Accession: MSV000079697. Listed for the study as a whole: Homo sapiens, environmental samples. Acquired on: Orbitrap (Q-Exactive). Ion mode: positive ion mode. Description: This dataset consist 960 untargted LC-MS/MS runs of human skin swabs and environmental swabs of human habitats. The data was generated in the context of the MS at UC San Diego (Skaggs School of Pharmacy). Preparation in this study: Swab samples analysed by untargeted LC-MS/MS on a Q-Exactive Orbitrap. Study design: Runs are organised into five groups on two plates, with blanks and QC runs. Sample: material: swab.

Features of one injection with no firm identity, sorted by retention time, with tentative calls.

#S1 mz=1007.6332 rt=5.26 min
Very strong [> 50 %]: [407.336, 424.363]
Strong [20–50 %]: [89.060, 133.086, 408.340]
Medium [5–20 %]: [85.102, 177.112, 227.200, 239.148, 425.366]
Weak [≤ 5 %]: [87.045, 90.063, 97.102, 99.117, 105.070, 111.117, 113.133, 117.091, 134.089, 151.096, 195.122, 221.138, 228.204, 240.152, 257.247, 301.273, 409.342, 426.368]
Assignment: Low-mass fragments fit 133.086 C6H13O3+, 89.060 C4H9O2+, 85.102 C6H13+. Possible markers: 133.086 (polyethylene glycol unit), 89.060 (polyethylene glycol unit). No formula scored well. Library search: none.

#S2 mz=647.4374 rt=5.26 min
Very strong [> 50 %]: [89.060 [C4H9O2+], 133.086 [C6H13O3+]]
Strong [20–50 %]: [87.045 [C4H7O2+], 121.065 [C8H9O+], 277.216 [C18H29O2+], 299.061 [C9H15O11+]]
Medium [5–20 %]: [107.086 [C8H11+], 131.070 [C6H11O3+], 147.080 [C10H11O+], 149.096 [C10H13O+], 163.112 [C11H15O+], 165.091 [C10H13O2+], 177.112 [C8H17O4+], 225.042, 233.190 [C16H25O+], 300.062]
Weak [≤ 5 %]: [81.070 [C6H9+], 90.063, 93.037, 93.070 [C7H9+], 119.052, 119.086 [C9H11+], 125.096 [C8H13O+], 134.089, 135.080 [C9H11O+], 223.063, 278.219, 447.347]
Assignment: Likely formula C34H62O11 ([M+H]+, ion C34H63O11+).
Possible structures for C34H62O11 [M+H]+ (probability): Oxtoxynol-10, CC(C)(C)CC(C)(C)c1ccc(OCCOCCOCCOCCOCCOCCOCCOCCOCCOCCO)cc1 (46%); something else (54%)

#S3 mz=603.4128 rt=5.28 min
Very strong [> 50 %]: [89.060 [C4H9O2+], 133.086 [C6H13O3+]]
Strong [20–50 %]: [87.045 [C4H7O2+], 121.065 [C8H9O+], 277.216 [C18H29O2+]]
Medium [5–20 %]: [81.070 [C6H9+], 93.070 [C7H9+], 107.086 [C8H11+], 131.070 [C6H11O3+], 147.080 [C10H11O+], 149.096 [C10H13O+], 165.091 [C10H13O2+], 177.112 [C8H17O4+], 233.190 [C16H25O+], 278.219, 299.061, 300.062, 603.410 [C32H59O10+ precursor]]
Weak [≤ 5 %]: [90.063, 95.086 [C7H11+], 109.101 [C8H13+], 125.096 [C8H13O+], 134.089, 135.080 [C9H11O+], 163.112 [C11H15O+], 209.117 [C12H17O3+], 227.127 [C12H19O4+], 234.193]
Assignment: [M+H]+ of C32H58O10; best candidate, uncertain: Igepal CA, CC(C)(C)CC(C)(C)c1ccc(OCCOCCOCCOCCOCCOCCOCCOCCOCCO)cc1. Likely class: Benzene and substituted derivatives.
Possible structures for C32H58O10 [M+H]+ (probability): Igepal CA, CC(C)(C)CC(C)(C)c1ccc(OCCOCCOCCOCCOCCOCCOCCOCCOCCO)cc1 (54%); something else (46%)

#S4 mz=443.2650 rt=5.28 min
Very strong [> 50 %]: [89.060 [C4H9O2+], 133.086 [C6H13O3+]]
Strong [20–50 %]: [121.065 [C8H9O+], 195.123 [C8H19O5+], 315.180, 363.310 [C20H43O5+ loss of SO3]]
Medium [5–20 %]: [81.070 [C6H9+], 85.102 [C6H13+], 93.070 [C7H9+], 95.086 [C7H11+], 107.071 [C4H11O3+], 107.086 [C8H11+], 165.091 [C10H13O2+], 177.112 [C8H17O4+], 209.117 [C12H17O3+], 233.190 [C16H25O+], 277.216 [C18H29O2+], 364.313, 427.305]
Weak [≤ 5 %]: [83.086 [C6H11+], 90.063, 97.102 [C7H13+], 99.044 [C5H7O2+], 109.101 [C8H13+], 121.101, 147.080 [C10H11O+], 149.096, 151.096 [C6H15O4+]]
Assignment: Tentative composition C20H43O8S+.
Possible structures for C20H42O8S [M+H]+ (probability): CCCCCCCCCCCCOCCOCCOCCOCCOS(=O)(=O)O (38%); something else (62%)

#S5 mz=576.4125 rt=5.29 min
Very strong [> 50 %]: [89.060 [C4H9O2+], 133.086 [C6H13O3+]]
Strong [20–50 %]: [277.216 [C18H29O2+]]
Medium [5–20 %]: [85.102 [C6H13+], 87.045 [C4H7O2+], 90.063, 121.065 [C8H9O+], 134.089, 147.080 [C10H11O+], 165.091 [C10H13O2+], 177.112 [C8H17O4+], 233.190 [C16H25O+], 278.219, 447.258 [C22H39O9+], 496.422, 559.383 [C30H55O9+ loss of NH3], 560.387]
Weak [≤ 5 %]: [93.070, 97.102, 131.070 [C6H11O3+], 149.096, 209.117 [C12H17O3+], 221.138, 234.193, 283.175, 321.242, 451.363 [C24H51O7+], 576.407 [C30H58NO9+ precursor]]
Assignment: [M+NH4]+ of C30H54O9; best candidate, uncertain: Anapoe-X-114, CC(C)(C)CC(C)(C)c1ccc(OCCOCCOCCOCCOCCOCCOCCOCCO)cc1.
Possible structures for C30H54O9 [M+NH4]+ (probability): Anapoe-X-114, CC(C)(C)CC(C)(C)c1ccc(OCCOCCOCCOCCOCCOCCOCCOCCO)cc1 (51%); CCCCCCCCc1ccc(OCCOCCOCCOCCOCCOCCOCCOCCO)cc1 (11%); something else (38%)

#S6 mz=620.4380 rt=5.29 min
Very strong [> 50 %]: [89.060 [C4H9O2+], 133.086 [C6H13O3+]]
Strong [20–50 %]: [121.065 [C8H9O+], 177.112 [C8H17O4+], 233.190 [C16H25O+], 277.216 [C18H29O2+]]
Medium [5–20 %]: [87.045 [C4H7O2+], 90.063, 131.070 [C6H11O3+], 134.089, 147.080 [C10H11O+], 165.091 [C10H13O2+], 209.117 [C12H17O3+], 278.219, 321.242 [C20H33O3+], 491.284 [C24H43O10+], 603.410 [C32H59O10+ loss of NH3], 604.412, 620.432 [C32H62NO10+ precursor]]
Weak [≤ 5 %]: [93.070, 107.086, 149.096 [C10H13O+], 175.097 [C8H15O4+], 191.106, 221.138 [C10H21O5+], 234.194, 447.346, 540.445]
Assignment: [M+NH4]+ of C32H58O10; a weak lead is CCCCCCCCc1ccc(OCCOCCOCCOCCOCCOCCOCCOCCOCCO)cc1 or something close to it.
Possible structures for C32H58O10 [M+NH4]+ (probability): CCCCCCCCc1ccc(OCCOCCOCCOCCOCCOCCOCCOCCOCCO)cc1 (12%); Igepal CA, CC(C)(C)CC(C)(C)c1ccc(OCCOCCOCCOCCOCCOCCOCCOCCOCCO)cc1 (12%); something else (76%)

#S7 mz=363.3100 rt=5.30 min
Very strong [> 50 %]: [89.060]
Strong [20–50 %]: [133.086]
Medium [5–20 %]: [81.070 [C6H9+], 85.102 [C6H13+], 90.063, 95.086 [C7H11+], 107.071 [C4H11O3+], 109.101 [C8H13+], 151.096 [C6H15O4+], 177.112, 195.123 [C8H19O5+], 363.309 [C20H43O5+ precursor]]
Weak [≤ 5 %]: [83.086, 85.065, 93.070 [C7H9+], 95.050, 97.102 [C7H13+], 105.070, 107.086 [C8H11+], 111.117, 119.086, 121.101, 134.089, 135.117, 145.101, 147.117, 159.117, 196.125]
Assignment: [M+H]+ of C20H42O5; a weak lead is 3,6,9,12-Tetraoxatetracosan-1-ol, CCCCCCCCCCCCOCCOCCOCCOCCO or something close to it. Likely class: Organooxygen compounds.
Possible structures for C20H42O5 [M+H]+ (probability): 3,6,9,12-Tetraoxatetracosan-1-ol, CCCCCCCCCCCCOCCOCCOCCOCCO (30%); 2-[2-[2-[2-(3-methylundecoxy)ethoxy]ethoxy]ethoxy]ethanol, CCCCCCCCC(C)CCOCCOCCOCCOCCO (3%); something else (67%)

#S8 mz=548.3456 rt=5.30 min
Very strong [> 50 %]: [89.060 [C4H9O2+], 133.086 [C6H13O3+], 451.362 [C24H51O7+ loss of H3NO3S]]
Medium [5–20 %]: [85.102 [C6H13+], 177.112 [C8H17O4+], 257.247 [C16H33O2+], 283.175 [C12H27O7+], 452.366, 468.389]
Weak [≤ 5 %]: [87.045, 90.063, 97.102, 99.117, 111.117, 113.133, 117.091, 134.089, 169.195, 178.115, 195.122, 213.221, 221.138, 239.148, 258.251, 284.178, 301.273 [C18H37O3+], 453.369, 469.392]
Assignment: [M+NH4]+ of C24H50O10S; a weak lead is CCCCCCCCCCCCOCCOCCOCCOCCOCCOCCOS(=O)(=O)O or something close to it. Likely class: Organic sulfuric acids and derivatives.
Possible structures for C24H50O10S [M+NH4]+ (probability): CCCCCCCCCCCCOCCOCCOCCOCCOCCOCCOS(=O)(=O)O (70%); something else (30%)

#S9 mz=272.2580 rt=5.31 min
Very strong [> 50 %]: [255.231 [C16H31O2+ loss of NH3], 272.258 [C16H34NO2+ precursor]]
Strong [20–50 %]: [95.084, 254.247 [C16H32NO+ loss of H2O]]
Medium [5–20 %]: [81.069, 85.100, 109.100, 123.117 [C9H15+], 211.205 [C14H27O+ loss of C2H7NO], 256.235]
Weak [≤ 5 %]: [81.074, 83.085, 85.106, 95.091, 96.088, 97.100, 110.103, 111.115, 137.131, 257.238]
Assignment: Tentative composition C16H34NO2+. This scan alone may not settle the call.

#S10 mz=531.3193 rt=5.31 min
Very strong [> 50 %]: [89.060 [C4H9O2+], 133.086 [C6H13O3+]]
Medium [5–20 %]: [85.102 [C6H13+], 177.112 [C8H17O4+], 257.247 [C16H33O2+], 283.175 [C12H27O7+], 451.362 [C24H51O7+ loss of SO3]]
Weak [≤ 5 %]: [83.086, 87.045, 90.063, 97.102, 99.117, 107.071, 111.117, 113.133, 117.091, 121.065, 124.990, 134.089, 169.195, 178.115, 195.123, 213.221, 239.148, 277.216, 284.178, 301.273, 452.365]
Assignment: [M+H]+ of C24H50O10S; a weak lead is CCCCCCCCCCCCOCCOCCOCCOCCOCCOCCOS(=O)(=O)O or something close to it.
Possible structures for C24H50O10S [M+H]+ (probability): CCCCCCCCCCCCOCCOCCOCCOCCOCCOCCOS(=O)(=O)O (60%); something else (40%)

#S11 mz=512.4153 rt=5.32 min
Very strong [> 50 %]: [89.060 [C4H9O2+], 133.086 [C6H13O3+]]
Medium [5–20 %]: [85.102 [C6H13+], 117.091 [C6H13O2+], 177.112 [C8H17O4+], 257.247 [C16H33O2+], 327.201 [C14H31O8+], 495.389 [C26H55O8+ loss of NH3]]
Weak [≤ 5 %]: [83.086, 86.105, 87.045, 90.063, 97.102, 99.117, 111.117, 113.133, 131.070, 134.089, 169.195, 178.115, 213.222, 221.138, 239.149, 258.250, 283.174, 301.273, 328.204, 496.392]
Assignment: Likely Dodecylheptaglycol, CCCCCCCCCCCCOCCOCCOCCOCCOCCOCCOCCO or a close isomer (C26H54O8, [M+NH4]+). Likely class: Organooxygen compounds.
Possible structures for C26H54O8 [M+NH4]+ (probability): Dodecylheptaglycol, CCCCCCCCCCCCOCCOCCOCCOCCOCCOCCOCCO (70%); something else (30%)

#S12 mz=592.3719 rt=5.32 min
Very strong [> 50 %]: [89.060 [C4H9O2+], 133.086 [C6H13O3+]]
Strong [20–50 %]: [495.389 [C26H55O8+ loss of H3NO3S]]
Medium [5–20 %]: [85.102 [C6H13+], 117.091 [C6H13O2+], 177.112 [C8H17O4+], 257.247 [C16H33O2+], 301.273 [C18H37O3+], 327.201 [C14H31O8+], 496.392, 512.415, 513.419]
Weak [≤ 5 %]: [83.086, 87.045, 90.063, 97.102 [C7H13+], 99.117, 111.117, 113.133, 134.089, 169.195, 178.115, 213.221, 221.138 [C10H21O5+], 239.149, 258.250, 283.174, 497.395]
Assignment: [M+NH4]+ of C26H54O11S; a weak lead is CCCCCCCCCCCCOCCOCCOCCOCCOCCOCCOCCOS(=O)(=O)O or something close to it. Likely class: Organic sulfuric acids and derivatives.
Possible structures for C26H54O11S [M+NH4]+ (probability): CCCCCCCCCCCCOCCOCCOCCOCCOCCOCCOCCOS(=O)(=O)O (57%); something else (43%)

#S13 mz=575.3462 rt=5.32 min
Very strong [> 50 %]: [89.060 [C4H9O2+], 133.086 [C6H13O3+]]
Medium [5–20 %]: [85.102 [C6H13+], 117.091 [C6H13O2+], 177.112 [C8H17O4+], 257.247 [C16H33O2+], 327.201 [C14H31O8+]]
Weak [≤ 5 %]: [83.086, 87.045 [C4H7O2+], 90.063, 97.102, 99.117, 111.117, 113.133, 124.990, 131.070, 134.089, 169.195, 178.115, 213.221, 221.138, 239.149, 283.175, 301.273, 447.346, 451.362, 495.389 [C26H55O8+ loss of SO3], 496.392]
Assignment: [M+H]+ of C26H54O11S; a weak lead is CCCCCCCCCCCCOCCOCCOCCOCCOCCOCCOCCOS(=O)(=O)O or something close to it. Likely class: Organic sulfuric acids and derivatives.
Possible structures for C26H54O11S [M+H]+ (probability): CCCCCCCCCCCCOCCOCCOCCOCCOCCOCCOCCOS(=O)(=O)O (60%); something else (40%)

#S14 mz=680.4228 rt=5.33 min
Very strong [> 50 %]: [89.060 [C4H9O2+], 133.086 [C6H13O3+]]
Medium [5–20 %]: [85.102 [C6H13+], 87.045 [C4H7O2+], 117.091 [C6H13O2+], 177.112 [C8H17O4+], 227.200 [C14H27O2+], 257.247 [C16H33O2+], 301.273 [C18H37O3+], 583.441 [C30H63O10+ loss of H3NO3S], 584.444, 600.468, 601.471]
Weak [≤ 5 %]: [83.086, 90.063, 93.037, 97.102 [C7H13+], 99.117, 111.117, 119.052, 131.070, 134.089, 169.195, 178.115, 213.221, 221.138 [C10H21O5+], 283.175, 415.253 [C18H39O10+]]
Assignment: [M+NH4]+ of C30H62O13S; a weak lead is CCCCCCCCCCCCOCCOCCOCCOCCOCCOCCOCCOCCOCCOS(=O)(=O)O or something close to it. Likely class: Organic sulfuric acids and derivatives.
Possible structures for C30H62O13S [M+NH4]+ (probability): CCCCCCCCCCCCOCCOCCOCCOCCOCCOCCOCCOCCOCCOS(=O)(=O)O (53%); something else (47%)

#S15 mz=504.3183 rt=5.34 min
Very strong [> 50 %]: [89.060 [C4H9O2+], 133.086 [C6H13O3+], 407.336 [C22H47O6+ loss of H3NO3S]]
Strong [20–50 %]: [239.149 [C10H23O6+], 408.340]
Medium [5–20 %]: [81.070 [C6H9+], 85.102 [C6H13+], 87.045 [C4H7O2+], 93.070 [C7H9+], 95.086 [C7H11+], 97.102 [C7H13+], 107.086 [C8H11+], 109.101 [C8H13+], 125.096 [C8H13O+], 134.089, 177.112 [C8H17O4+], 257.247 [C16H33O2+]]
Weak [≤ 5 %]: [83.086 [C6H11+], 90.064, 105.070 [C8H9+], 119.086, 121.065, 121.101, 145.101, 147.117, 151.097, 195.123, 227.200 [C14H27O2+]]
Assignment: Likely C12-alkyl-5-ethoxy-sulfate, CCCCCCCCCCCCOCCOCCOCCOCCOCCOS(=O)(=O)O or a close isomer (C22H46O9S, [M+NH4]+). Likely class: Organic sulfuric acids and derivatives.
Possible structures for C22H46O9S [M+NH4]+ (probability): C12-alkyl-5-ethoxy-sulfate, CCCCCCCCCCCCOCCOCCOCCOCCOCCOS(=O)(=O)O (72%); something else (28%)

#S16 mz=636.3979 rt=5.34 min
Very strong [> 50 %]: [89.060 [C4H9O2+], 133.086 [C6H13O3+]]
Strong [20–50 %]: [177.112 [C8H17O4+], 539.415 [C28H59O9+ loss of H3NO3S]]
Medium [5–20 %]: [85.102 [C6H13+], 87.045 [C4H7O2+], 117.091 [C6H13O2+], 227.200 [C14H27O2+], 257.247 [C16H33O2+], 301.273 [C18H37O3+], 371.227 [C16H35O9+], 540.418, 556.441, 557.445]
Weak [≤ 5 %]: [83.086, 90.063, 97.102 [C7H13+], 99.117, 111.117, 113.133, 134.089, 161.117, 169.195, 213.221, 221.138 [C10H21O5+], 258.250, 283.175, 327.200]
Assignment: Likely CCCCCCCCCCCCOCCOCCOCCOCCOCCOCCOCCOCCOS(=O)(=O)O or a close isomer (C28H58O12S, [M+NH4]+). Likely class: Organic sulfuric acids and derivatives.
Possible structures for C28H58O12S [M+NH4]+ (probability): CCCCCCCCCCCCOCCOCCOCCOCCOCCOCCOCCOCCOS(=O)(=O)O (71%); something else (29%)

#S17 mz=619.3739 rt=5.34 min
Very strong [> 50 %]: [89.060 [C4H9O2+], 133.086 [C6H13O3+]]
Medium [5–20 %]: [85.102 [C6H13+], 87.045 [C4H7O2+], 117.091 [C6H13O2+], 177.112 [C8H17O4+], 257.247 [C16H33O2+]]
Weak [≤ 5 %]: [83.086, 90.063, 97.102, 99.117, 107.071, 111.117, 113.133, 124.990, 131.070, 134.089, 169.195, 178.115, 213.221, 221.138, 283.175, 301.273, 327.200, 371.227, 447.346, 539.415, 540.436]
Assignment: [M+H]+ of C28H58O12S; a weak lead is CCCCCCCCCCCCOCCOCCOCCOCCOCCOCCOCCOCCOS(=O)(=O)O or something close to it. Likely class: Organic sulfuric acids and derivatives.
Possible structures for C28H58O12S [M+H]+ (probability): CCCCCCCCCCCCOCCOCCOCCOCCOCCOCCOCCOCCOS(=O)(=O)O (60%); something else (40%)

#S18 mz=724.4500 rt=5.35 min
Very strong [> 50 %]: [89.060 [C4H9O2+], 133.086 [C6H13O3+]]
Strong [20–50 %]: [177.112 [C8H17O4+]]
Medium [5–20 %]: [85.102 [C6H13+], 87.045 [C4H7O2+], 117.091 [C6H13O2+], 227.200 [C14H27O2+], 257.247 [C16H33O2+], 301.273 [C18H37O3+], 627.467 [C32H67O11+ loss of H3NO3S], 628.473, 644.493, 645.497]
Weak [≤ 5 %]: [83.086, 90.063, 97.102 [C7H13+], 99.117, 111.117, 131.070, 134.089, 161.117, 169.195, 178.115, 213.221, 221.138 [C10H21O5+], 265.164, 283.175, 459.279]
Assignment: [M+NH4]+ of C32H66O14S; a weak lead is CCCCCCCCCCCCOCCOCCOCCOCCOCCOCCOCCOCCOCCOCCOS(=O)(=O)O or something close to it. Likely class: Organic sulfuric acids and derivatives.
Possible structures for C32H66O14S [M+NH4]+ (probability): CCCCCCCCCCCCOCCOCCOCCOCCOCCOCCOCCOCCOCCOCCOS(=O)(=O)O (65%); something else (35%)

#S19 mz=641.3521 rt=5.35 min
Very strong [> 50 %]: [561.397 [C28H58NaO9+ loss of SO3]]
Strong [20–50 %]: [227.200 [C14H27O2+], 562.400]
Medium [5–20 %]: [89.060 [C4H9O2+], 563.402]
Weak [≤ 5 %]: [87.045, 95.086, 119.052, 133.086, 228.204, 517.371]
Assignment: [M+Na]+ of C28H58O12S; a weak lead is CCCCCCCCCCCCOCCOCCOCCOCCOCCOCCOCCOCCOS(=O)(=O)O or something close to it. Another ion of the same compound would help confirm this.
